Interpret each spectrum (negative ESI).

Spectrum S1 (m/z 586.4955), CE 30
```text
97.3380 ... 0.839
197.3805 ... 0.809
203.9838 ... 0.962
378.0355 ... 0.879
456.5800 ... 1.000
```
The ion is C35H69ClNO3-. This ion alone may not settle the call. Much of the strong signal is not assigned to this ion. tR 6.0 min.

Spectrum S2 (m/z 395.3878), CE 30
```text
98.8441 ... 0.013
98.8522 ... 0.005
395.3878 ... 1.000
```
Tentative composition C26H51O2-. A better scan would help confirm this. tR 5.9 min.

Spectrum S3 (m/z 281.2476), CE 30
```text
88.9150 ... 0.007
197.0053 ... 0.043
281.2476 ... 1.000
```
Tentative composition C18H33O2-. A better scan would help confirm this. tR 6.1 min.

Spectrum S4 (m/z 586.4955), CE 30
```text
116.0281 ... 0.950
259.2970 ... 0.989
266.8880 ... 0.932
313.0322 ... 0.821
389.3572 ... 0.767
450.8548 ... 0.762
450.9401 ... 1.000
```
The ion is C35H69ClNO3-. This ion alone may not settle the call. Much of the strong signal is not assigned to this ion. tR 6.1 min.

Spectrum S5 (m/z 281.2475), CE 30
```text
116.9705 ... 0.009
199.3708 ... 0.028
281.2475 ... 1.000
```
The ion is C18H33O2-. A better scan would help confirm this. tR 5.9 min.

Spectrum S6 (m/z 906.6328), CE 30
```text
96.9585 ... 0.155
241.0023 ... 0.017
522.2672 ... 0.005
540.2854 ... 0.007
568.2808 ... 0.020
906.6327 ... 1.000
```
Tentative composition C48H92NO12S-. A better scan would help confirm this. tR 5.9 min.

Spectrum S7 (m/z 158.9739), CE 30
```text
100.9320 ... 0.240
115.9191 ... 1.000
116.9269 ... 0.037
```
Reads as inorganic or metal-containing ion. Estimated probability 0.80. tR 6.2 min.

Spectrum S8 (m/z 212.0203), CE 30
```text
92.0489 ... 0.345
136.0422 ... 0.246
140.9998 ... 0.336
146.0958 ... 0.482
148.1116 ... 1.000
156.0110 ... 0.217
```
Not annotated. The spectrum may be mixed. tR 6.2 min.

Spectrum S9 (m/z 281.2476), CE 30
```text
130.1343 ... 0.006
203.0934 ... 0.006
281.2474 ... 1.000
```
Tentative composition C18H33O2-. A better scan would help confirm this. tR 6.1 min.

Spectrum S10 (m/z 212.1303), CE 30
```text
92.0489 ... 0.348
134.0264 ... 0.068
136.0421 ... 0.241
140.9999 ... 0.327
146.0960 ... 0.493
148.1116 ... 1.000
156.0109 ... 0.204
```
Unassigned. The spectrum may be mixed. tR 6.1 min.

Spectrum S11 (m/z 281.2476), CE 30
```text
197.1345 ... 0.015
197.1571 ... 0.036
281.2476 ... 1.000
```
Tentative composition C18H33O2-. tR 5.9 min.

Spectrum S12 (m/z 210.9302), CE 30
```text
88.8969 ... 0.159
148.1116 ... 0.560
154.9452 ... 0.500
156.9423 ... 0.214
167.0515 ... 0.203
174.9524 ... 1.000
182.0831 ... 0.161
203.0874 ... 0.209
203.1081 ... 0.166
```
Reads as inorganic or metal-containing ion. Estimated probability 0.80. tR 6.1 min.

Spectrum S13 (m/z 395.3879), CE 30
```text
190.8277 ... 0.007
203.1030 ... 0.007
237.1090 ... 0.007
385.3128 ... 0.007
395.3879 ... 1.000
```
Tentative composition C26H51O2-. tR 6.0 min.

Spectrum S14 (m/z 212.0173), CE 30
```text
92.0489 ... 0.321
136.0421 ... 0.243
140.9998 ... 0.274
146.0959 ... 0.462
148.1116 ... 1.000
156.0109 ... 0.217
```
No annotation. The spectrum may be mixed. tR 5.9 min.

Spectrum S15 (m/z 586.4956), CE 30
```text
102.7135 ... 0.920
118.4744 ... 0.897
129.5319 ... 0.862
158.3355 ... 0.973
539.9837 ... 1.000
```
The ion is C35H69ClNO3-. This ion alone may not settle the call. Much of the strong signal is not assigned to this ion. tR 6.1 min.

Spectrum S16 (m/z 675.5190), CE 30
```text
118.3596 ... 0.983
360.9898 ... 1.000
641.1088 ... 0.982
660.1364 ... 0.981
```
The ion is C41H71O7-. A better scan would help confirm this. Much of the strong signal is not assigned to this ion. tR 6.0 min.

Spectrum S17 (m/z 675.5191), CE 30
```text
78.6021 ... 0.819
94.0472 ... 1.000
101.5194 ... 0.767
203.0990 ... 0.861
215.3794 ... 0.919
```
The ion is C41H71O7-. A better scan would help confirm this. Much of the strong signal is not assigned to this ion. tR 6.0 min.

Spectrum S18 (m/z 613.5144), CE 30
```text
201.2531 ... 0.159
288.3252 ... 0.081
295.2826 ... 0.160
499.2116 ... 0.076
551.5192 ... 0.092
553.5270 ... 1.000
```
Tentative formulas, best first: C35H69N2O6- (score 0.13, explains 38%). tR 6.0 min.

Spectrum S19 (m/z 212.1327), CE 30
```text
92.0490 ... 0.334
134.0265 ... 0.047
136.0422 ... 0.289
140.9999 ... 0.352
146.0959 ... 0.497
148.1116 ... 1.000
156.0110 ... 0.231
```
Unassigned. The spectrum may be mixed. tR 6.1 min.

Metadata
Organism or sample type: Homo sapiens
Acquired on: Thermo Q Exactive Plus Orbitrap
Material: jejunum lumen supernatant
Method: CSH, negative mode
Time: time point 9
Sample metadata: factor: Time point 9
Dataset: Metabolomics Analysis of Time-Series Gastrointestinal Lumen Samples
